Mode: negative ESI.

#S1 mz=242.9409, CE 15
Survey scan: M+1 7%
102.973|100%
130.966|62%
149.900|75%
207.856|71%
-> Reads as inorganic or metal-containing ion. A better scan would help confirm this. RT = 32 s

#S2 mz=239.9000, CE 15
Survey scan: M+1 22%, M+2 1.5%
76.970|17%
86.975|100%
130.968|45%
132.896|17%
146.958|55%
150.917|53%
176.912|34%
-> Reads as inorganic or metal-containing ion. A better scan would help confirm this. RT = 36 s

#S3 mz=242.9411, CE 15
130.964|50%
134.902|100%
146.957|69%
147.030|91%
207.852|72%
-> Reads as inorganic or metal-containing ion. A better scan would help confirm this. RT = 17 s

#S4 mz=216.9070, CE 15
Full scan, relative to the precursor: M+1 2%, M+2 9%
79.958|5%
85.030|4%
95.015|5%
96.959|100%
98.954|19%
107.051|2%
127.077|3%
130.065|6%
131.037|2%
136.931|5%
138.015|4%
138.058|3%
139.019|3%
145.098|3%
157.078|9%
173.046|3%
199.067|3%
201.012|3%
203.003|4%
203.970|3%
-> Reads as inorganic or metal-containing ion. RT = 55 s

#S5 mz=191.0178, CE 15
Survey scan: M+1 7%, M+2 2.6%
83.014|23% <C4H3O2->
85.031|21%
87.008|44% <C3H3O3->
99.925|8%
111.009|100% <C5H3O3- (loss of CH4O4)>
111.044|32%
112.010|10%
159.031|8%
191.015|8%
-> [M-H]- of C6H8O7; best candidate, uncertain: Citric acid, O=C(O)CC(O)(CC(=O)O)C(=O)O. RT = 81 s.
Possible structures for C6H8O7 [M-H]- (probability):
- Citric acid, O=C(O)CC(O)(CC(=O)O)C(=O)O 0.67
- 2-(dioxiran-3-ylmethyl)-2-hydroxybutanedioic acid, O=C(O)CC(O)(CC1OO1)C(=O)O 0.07
- 2-[(3R)-3,5,5-trihydroxy-2-oxooxolan-3-yl]acetic acid, O=C(O)CC1(O)CC(O)(O)OC1=O 0.06
- 2-(1-hydroperoxyethenyl)-2-hydroxybutanedioic acid, C=C(OO)C(O)(CC(=O)O)C(=O)O 0.03
- not listed 0.17

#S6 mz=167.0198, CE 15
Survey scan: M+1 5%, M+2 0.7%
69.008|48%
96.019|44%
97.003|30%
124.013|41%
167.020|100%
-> Composition C5H3N4O3-; not identified further. A better scan would help confirm this. RT = 60 s

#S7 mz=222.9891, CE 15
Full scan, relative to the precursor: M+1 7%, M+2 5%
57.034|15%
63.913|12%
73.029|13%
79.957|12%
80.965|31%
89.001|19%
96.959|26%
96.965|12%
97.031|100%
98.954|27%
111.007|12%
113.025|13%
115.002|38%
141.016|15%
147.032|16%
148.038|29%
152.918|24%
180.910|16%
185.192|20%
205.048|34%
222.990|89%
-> Formula: undetermined. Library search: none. RT = 72 s

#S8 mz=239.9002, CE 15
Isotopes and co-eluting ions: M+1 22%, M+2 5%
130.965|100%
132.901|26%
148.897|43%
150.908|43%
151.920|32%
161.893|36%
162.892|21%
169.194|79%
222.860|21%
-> Reads as inorganic or metal-containing ion. A better scan would help confirm this. RT = 22 s

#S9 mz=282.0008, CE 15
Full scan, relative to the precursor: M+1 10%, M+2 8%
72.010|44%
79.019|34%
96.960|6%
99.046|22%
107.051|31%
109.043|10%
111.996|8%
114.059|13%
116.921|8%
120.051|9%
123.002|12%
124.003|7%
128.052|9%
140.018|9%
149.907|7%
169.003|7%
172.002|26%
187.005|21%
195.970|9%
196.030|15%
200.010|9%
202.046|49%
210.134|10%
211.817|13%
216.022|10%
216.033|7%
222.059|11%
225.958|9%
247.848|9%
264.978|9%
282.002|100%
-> Mass differences fit SO3 to 202.046. Tentative formulas, best first: C10H8N3O3S2- (64% of fragment height). If right, neutral C10H9N3O3S2, [M-H]-. Assuming C10H8N3O3S2-: main product ions: 202.046 C10H8N3S-, 140.018 C6H6NOS-, 128.052 C9H6N-, 123.002 C5H3N2S-, 107.051 C7H7O-, 79.019 C5H3O-, 72.010 C2H2NO2-. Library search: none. RT = 84 s

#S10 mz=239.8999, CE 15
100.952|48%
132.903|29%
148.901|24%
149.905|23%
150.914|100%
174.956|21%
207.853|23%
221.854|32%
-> Reads as inorganic or metal-containing ion. A better scan would help confirm this. RT = 29 s

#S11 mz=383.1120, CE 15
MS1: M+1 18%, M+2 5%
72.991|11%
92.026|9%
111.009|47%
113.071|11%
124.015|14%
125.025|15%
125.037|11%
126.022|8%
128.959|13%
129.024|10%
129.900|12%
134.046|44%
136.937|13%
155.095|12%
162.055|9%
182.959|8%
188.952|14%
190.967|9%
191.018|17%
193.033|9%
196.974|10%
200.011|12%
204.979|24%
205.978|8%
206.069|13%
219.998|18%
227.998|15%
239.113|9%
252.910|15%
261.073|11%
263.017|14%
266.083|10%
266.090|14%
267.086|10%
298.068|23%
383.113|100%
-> Best ion formula, uncertain: C21H19O7-. A better scan would help confirm this. Much of the strong signal is not assigned to this ion. RT = 74 s

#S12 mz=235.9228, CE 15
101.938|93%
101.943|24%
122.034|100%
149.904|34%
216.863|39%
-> Reads as inorganic or metal-containing ion. A better scan would help confirm this. RT = 33 s

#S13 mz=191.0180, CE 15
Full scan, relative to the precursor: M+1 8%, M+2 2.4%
50.075|4%
63.884|5%
67.019|4% <C4H3O->
79.958|8%
83.015|9% <C4H3O2->
84.938|11%
85.030|58% <C4H5O2->
87.009|4% <C3H3O3->
111.009|100% <C5H3O3- (loss of CH4O4)>
113.987|13%
172.025|5%
173.008|6% <C6H5O6- (loss of H2O)>
187.067|6%
-> Tentatively Citric acid, O=C(O)CC(O)(CC(=O)O)C(=O)O or a related isomer (C6H8O7, [M-H]-). RT = 71 s.
Possible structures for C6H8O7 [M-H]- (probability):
- Citric acid, O=C(O)CC(O)(CC(=O)O)C(=O)O 0.39
- not listed 0.61

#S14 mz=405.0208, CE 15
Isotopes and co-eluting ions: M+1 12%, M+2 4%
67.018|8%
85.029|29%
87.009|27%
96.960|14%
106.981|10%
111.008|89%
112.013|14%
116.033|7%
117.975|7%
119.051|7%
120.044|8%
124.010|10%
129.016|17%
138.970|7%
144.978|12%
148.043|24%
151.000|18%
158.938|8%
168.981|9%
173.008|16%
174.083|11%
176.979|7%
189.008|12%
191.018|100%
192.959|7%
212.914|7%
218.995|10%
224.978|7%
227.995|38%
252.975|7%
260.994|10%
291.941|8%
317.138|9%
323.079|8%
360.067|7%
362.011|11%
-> Formula: undetermined. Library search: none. RT = 69 s

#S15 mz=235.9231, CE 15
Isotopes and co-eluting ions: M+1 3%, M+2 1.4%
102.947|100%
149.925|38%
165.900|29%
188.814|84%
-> Reads as inorganic or metal-containing ion. A better scan would help confirm this. RT = 15 s

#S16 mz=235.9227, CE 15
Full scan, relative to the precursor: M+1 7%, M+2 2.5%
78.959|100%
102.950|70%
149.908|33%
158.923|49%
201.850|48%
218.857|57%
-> Reads as inorganic or metal-containing ion. A better scan would help confirm this. RT = 8 s

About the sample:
Instrument: Waters SYNAPT G2-S
